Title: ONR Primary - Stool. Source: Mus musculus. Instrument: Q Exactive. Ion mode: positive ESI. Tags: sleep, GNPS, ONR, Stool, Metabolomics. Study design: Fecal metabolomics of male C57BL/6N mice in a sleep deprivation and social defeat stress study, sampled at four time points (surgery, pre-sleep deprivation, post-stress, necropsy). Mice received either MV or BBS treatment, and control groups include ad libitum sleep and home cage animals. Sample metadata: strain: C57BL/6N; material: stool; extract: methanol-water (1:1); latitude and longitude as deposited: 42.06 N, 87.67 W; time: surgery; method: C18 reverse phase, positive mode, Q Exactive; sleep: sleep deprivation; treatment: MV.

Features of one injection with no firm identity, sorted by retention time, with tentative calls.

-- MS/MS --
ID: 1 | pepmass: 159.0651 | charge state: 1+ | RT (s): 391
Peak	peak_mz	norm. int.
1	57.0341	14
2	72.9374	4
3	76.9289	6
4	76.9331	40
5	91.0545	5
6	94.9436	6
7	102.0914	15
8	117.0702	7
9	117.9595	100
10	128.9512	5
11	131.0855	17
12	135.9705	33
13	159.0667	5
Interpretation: Reads as inorganic or metal-containing ion.

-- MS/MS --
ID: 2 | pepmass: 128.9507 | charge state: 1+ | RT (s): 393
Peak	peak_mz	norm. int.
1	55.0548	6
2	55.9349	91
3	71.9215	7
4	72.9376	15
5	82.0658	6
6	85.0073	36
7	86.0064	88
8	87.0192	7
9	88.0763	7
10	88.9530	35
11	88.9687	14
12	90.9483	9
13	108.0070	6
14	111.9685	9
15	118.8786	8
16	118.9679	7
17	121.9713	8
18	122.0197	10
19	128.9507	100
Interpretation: Reads as inorganic or metal-containing ion.

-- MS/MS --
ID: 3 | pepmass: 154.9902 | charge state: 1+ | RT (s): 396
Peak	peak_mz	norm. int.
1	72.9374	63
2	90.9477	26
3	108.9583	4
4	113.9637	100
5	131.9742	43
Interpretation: Reads as inorganic or metal-containing ion.

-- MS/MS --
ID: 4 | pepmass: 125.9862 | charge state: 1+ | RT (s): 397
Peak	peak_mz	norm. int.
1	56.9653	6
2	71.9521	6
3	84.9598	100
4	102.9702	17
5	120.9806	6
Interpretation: Reads as calcium adduct ion (CaC3H4NO2+).

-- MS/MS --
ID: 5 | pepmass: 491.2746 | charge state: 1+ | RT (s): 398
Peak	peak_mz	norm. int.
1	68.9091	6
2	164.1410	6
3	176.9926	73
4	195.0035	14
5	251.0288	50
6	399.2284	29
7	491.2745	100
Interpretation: Probably LPG O-16:1, C22H45O8P, as [M+Na]+.
Peak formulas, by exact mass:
- 176.9926 = C3H7NaO5P+
- 195.0035 = C3H9NaO6P+
- 251.0288 = C6H13NaO7P+
- 491.2745 = precursor

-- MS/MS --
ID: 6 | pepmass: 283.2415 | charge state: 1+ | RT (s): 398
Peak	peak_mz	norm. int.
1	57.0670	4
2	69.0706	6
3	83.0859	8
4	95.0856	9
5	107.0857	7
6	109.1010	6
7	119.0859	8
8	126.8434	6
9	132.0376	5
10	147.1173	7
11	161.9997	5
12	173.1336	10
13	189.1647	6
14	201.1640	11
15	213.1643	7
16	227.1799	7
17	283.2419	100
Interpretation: Best ion formula, uncertain: C21H31+.
Chance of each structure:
- C=CC1=CCC2C3CCC4=CCCCC4(C)C3CCC12C as [M+H]+ 0.19
- Allylestrenol, C=CCC1(O)CCC2C3CCC4=CCCCC4C3CCC21C as [M+H-H2O]+ 0.08
- C=CC1=CC=C2C3CCC4CCCCC4(C)C3CCC12C as [M+H]+ 0.05
- C=C(C)C1CCC2(C)C(=C(C)C=C3CCC4CCC32C4)C1 as [M+H]+ 0.04
- other 0.64
Peak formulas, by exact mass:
- 69.0706 = C5H9+
- 83.0859 = C6H11+
- 95.0856 = C7H11+ loss of C14H20
- 107.0857 = C8H11+ loss of C13H20
- 109.1010 = C8H13+ loss of C13H18
- 119.0859 = C9H11+ loss of C12H20
- 147.1173 = C11H15+ loss of C10H16
- 189.1647 = C14H21+ loss of C7H10
- 201.1640 = C15H21+ loss of C6H10
- 213.1643 = C16H21+ loss of C5H10
- 227.1799 = C17H23+ loss of C4H8
- 283.2419 = precursor

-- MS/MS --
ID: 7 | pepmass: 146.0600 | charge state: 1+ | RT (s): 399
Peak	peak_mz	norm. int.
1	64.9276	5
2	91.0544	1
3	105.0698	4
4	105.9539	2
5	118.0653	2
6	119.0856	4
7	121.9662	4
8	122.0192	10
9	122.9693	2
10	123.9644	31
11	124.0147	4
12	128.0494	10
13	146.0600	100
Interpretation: The ion is C9H8NO+.

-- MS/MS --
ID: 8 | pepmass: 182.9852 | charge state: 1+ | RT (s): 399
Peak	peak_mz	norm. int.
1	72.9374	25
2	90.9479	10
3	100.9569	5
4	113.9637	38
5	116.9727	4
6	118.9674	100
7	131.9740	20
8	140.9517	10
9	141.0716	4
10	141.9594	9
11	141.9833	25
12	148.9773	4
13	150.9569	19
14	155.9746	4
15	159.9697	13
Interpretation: Reads as inorganic or metal-containing ion.
